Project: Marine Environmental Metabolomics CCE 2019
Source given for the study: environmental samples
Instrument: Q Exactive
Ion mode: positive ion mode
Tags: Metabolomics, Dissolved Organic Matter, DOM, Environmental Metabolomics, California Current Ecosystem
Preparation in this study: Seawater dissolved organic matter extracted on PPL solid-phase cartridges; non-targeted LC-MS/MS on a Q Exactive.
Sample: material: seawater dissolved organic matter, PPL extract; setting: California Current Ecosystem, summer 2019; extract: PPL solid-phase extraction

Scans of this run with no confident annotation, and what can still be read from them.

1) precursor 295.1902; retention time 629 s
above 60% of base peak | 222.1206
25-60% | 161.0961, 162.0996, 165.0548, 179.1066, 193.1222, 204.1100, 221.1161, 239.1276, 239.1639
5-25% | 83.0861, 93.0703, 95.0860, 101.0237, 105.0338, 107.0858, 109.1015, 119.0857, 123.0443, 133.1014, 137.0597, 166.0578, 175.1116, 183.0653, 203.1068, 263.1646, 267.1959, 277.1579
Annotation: Ion formula C17H27O4+; adduct and structure open.
Peak formulas, by exact mass: 267.1959 C16H27O3+ (loss of CO) | 263.1646 C16H23O3+ (loss of CH4O) | 239.1276 C13H19O4+ (loss of C4H8) | 193.1222 C12H17O2+ | 183.0653 C9H11O4+ | 179.1066 C11H15O2+ | 175.1116 C12H15O+ | 165.0548 C9H9O3+ | 161.0961 C11H13O+ | 137.0597 C8H9O2+ | 133.1014 C10H13+ | 123.0443 C7H7O2+ | 119.0857 C9H11+ | 109.1015 C8H13+ | 107.0858 C8H11+ | 105.0338 C7H5O+ | 101.0237 C4H5O3+ | 95.0860 C7H11+ | 93.0703 C7H9+ | 83.0861 C6H11+

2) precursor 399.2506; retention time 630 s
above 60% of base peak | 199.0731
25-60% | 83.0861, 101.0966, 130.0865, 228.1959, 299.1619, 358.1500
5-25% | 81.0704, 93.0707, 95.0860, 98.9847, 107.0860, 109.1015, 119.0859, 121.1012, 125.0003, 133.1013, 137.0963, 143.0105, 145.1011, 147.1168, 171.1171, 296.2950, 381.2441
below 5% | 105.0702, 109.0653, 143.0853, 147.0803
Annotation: Likely Tri(butoxyethyl)phosphate, CCCCOCCOP(=O)(OCCOCCCC)OCCOCCCC (C18H39O7P, [M+H]+). This scan alone may not settle the call.
Candidates for C18H39O7P [M+H]+, with the chance of each: Tri(butoxyethyl)phosphate, CCCCOCCOP(=O)(OCCOCCCC)OCCOCCCC, p=0.73 | tris(6-hydroxyhexyl) phosphate, O=P(OCCCCCCO)(OCCCCCCO)OCCCCCCO, p=0.08 | other, p=0.19
Peak formulas, by exact mass: 299.1619 C12H28O6P+ (*OP(=O)(OCCOCCCC)OCCOCCCC) | 199.0731 C6H16O5P+ | 171.1171 C13H15+ | 147.1168 C11H15+ | 147.0803 C10H11O+ | 145.1011 C11H13+ | 143.0853 C11H11+ | 143.0105 C2H8O5P+ | 137.0963 C9H13O+ | 133.1013 C10H13+ | 125.0003 C2H6O4P+ | 121.1012 C9H13+ | 119.0859 C9H11+ | 109.1015 C8H13+ | 109.0653 C7H9O+ | 107.0860 C8H11+ | 105.0702 C8H9+ | 101.0966 C6H13O+ (*CCOCCCC) | 98.9847 H4O4P+ | 95.0860 C7H11+ | 93.0707 C7H9+ | 83.0861 C6H11+ | 81.0704 C6H9+

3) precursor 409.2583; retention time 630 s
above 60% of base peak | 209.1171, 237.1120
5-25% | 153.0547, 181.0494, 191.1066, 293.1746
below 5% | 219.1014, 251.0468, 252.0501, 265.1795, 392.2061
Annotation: Ion C23H37O6+, likely [M+H]+ of C23H36O6; structure open.
Peak formulas, by exact mass: 237.1120 C13H17O4+ | 219.1014 C13H15O3+ | 209.1171 C12H17O3+ | 191.1066 C12H15O2+ | 181.0494 C9H9O4+ | 153.0547 C8H9O3+

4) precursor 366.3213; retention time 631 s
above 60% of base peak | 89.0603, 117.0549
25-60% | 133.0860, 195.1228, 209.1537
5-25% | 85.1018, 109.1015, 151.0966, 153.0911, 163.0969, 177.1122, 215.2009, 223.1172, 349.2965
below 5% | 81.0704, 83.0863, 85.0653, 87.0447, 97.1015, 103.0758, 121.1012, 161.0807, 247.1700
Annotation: Ion C19H44NO5+, likely [M+NH4]+ of C19H40O5; structure open. Class: Organooxygen compounds.
Peak formulas, by exact mass: 349.2965 C19H41O5+ (loss of NH3) | 195.1228 C8H19O5+ | 163.0969 C7H15O4+ | 153.0911 C9H13O2+ | 151.0966 C6H15O4+ | 121.1012 C9H13+ | 117.0549 C5H9O3+ | 109.1015 C8H13+ | 103.0758 C5H11O2+ | 87.0447 C4H7O2+ | 85.1018 C6H13+ | 85.0653 C5H9O+

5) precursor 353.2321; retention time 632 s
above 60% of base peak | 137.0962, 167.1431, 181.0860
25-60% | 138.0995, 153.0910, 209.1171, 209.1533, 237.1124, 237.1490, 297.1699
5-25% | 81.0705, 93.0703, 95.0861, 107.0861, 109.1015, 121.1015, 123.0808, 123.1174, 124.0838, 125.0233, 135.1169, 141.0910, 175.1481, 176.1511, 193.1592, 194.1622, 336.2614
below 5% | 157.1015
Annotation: Ion C20H33O5+, likely [M+H]+ of C20H32O5; structure open.
Peak formulas, by exact mass: 297.1699 C16H25O5+ (loss of C4H8) | 237.1490 C14H21O3+ | 237.1124 C13H17O4+ | 209.1171 C12H17O3+ | 193.1592 C13H21O+ | 181.0860 C10H13O3+ | 175.1481 C13H19+ | 167.1431 C11H19O+ | 157.1015 C12H13+ | 153.0910 C9H13O2+ | 141.0910 C8H13O2+ | 137.0962 C9H13O+ | 135.1169 C10H15+ | 125.0233 C6H5O3+ | 123.1174 C9H15+ | 123.0808 C8H11O+ | 121.1015 C9H13+ | 109.1015 C8H13+ | 107.0861 C8H11+ | 95.0861 C7H11+ | 93.0703 C7H9+ | 81.0705 C6H9+

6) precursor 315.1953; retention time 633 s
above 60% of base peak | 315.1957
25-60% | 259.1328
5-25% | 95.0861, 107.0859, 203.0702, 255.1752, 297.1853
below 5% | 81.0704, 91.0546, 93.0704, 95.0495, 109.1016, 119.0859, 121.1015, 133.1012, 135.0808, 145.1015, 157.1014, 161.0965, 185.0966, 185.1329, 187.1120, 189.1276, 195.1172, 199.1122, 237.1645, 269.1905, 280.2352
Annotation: Ion C20H27O3+, likely [M+H]+ of C20H26O3; structure open.
Peak formulas, by exact mass: 315.1957 C20H27O3+ precursor | 297.1853 C20H25O2+ (loss of H2O) | 269.1905 C19H25O+ (loss of CH2O2) | 259.1328 C16H19O3+ (loss of C4H8) | 255.1752 C18H23O+ (loss of C2H4O2) | 237.1645 C18H21+ (loss of C2H6O3) | 203.0702 C12H11O3+ | 199.1122 C14H15O+ | 195.1172 C15H15+ | 189.1276 C13H17O+ | 187.1120 C13H15O+ | 185.1329 C14H17+ | 185.0966 C13H13O+ | 161.0965 C11H13O+ | 157.1014 C12H13+ | 145.1015 C11H13+ | 135.0808 C9H11O+ | 133.1012 C10H13+ | 121.1015 C9H13+ | 119.0859 C9H11+ | 109.1016 C8H13+ | 107.0859 C8H11+ | 95.0861 C7H11+ | 95.0495 C6H7O+ | 93.0704 C7H9+ | 91.0546 C7H7+ | 81.0704 C6H9+

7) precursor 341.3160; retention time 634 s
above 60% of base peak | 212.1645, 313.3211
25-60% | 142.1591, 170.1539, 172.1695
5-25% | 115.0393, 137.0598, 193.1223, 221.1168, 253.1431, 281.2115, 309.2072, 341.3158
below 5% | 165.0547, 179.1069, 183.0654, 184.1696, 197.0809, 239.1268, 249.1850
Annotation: Ion C20H41N2O2+, likely [M+H]+ of C20H40N2O2; structure open.
Peak formulas, by exact mass: 341.3158 C20H41N2O2+ precursor | 212.1645 C12H22NO2+ | 184.1696 C11H22NO+ | 172.1695 C10H22NO+ | 170.1539 C10H20NO+ | 142.1591 C9H20N+ | 137.0598 C8H9O2+

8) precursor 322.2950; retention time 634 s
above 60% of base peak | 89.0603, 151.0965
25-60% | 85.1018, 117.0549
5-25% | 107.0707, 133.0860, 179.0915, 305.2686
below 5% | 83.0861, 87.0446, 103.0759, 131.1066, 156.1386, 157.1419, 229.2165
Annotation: [M+NH4]+ of C17H36O4; a weak lead is 2-[2-(2-undecoxyethoxy)ethoxy]ethanol, CCCCCCCCCCCOCCOCCOCCO or something close to it.
Candidates for C17H36O4 [M+NH4]+, with the chance of each: 2-[2-(2-undecoxyethoxy)ethoxy]ethanol, CCCCCCCCCCCOCCOCCOCCO, p=0.35 | other, p=0.65
Peak formulas, by exact mass: 229.2165 C14H29O2+ (loss of C3H11NO2) | 151.0965 C6H15O4+ | 117.0549 C5H9O3+ | 107.0707 C4H11O3+ | 87.0446 C4H7O2+ | 85.1018 C6H13+
